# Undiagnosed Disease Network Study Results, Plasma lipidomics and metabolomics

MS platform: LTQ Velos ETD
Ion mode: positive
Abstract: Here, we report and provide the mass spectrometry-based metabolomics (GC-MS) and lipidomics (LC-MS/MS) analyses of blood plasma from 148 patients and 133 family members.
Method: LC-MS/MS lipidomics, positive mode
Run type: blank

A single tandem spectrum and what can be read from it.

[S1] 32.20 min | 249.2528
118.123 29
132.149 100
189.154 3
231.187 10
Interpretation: By mass alone: 118.123 C6H16NO+. No confident formula. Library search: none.
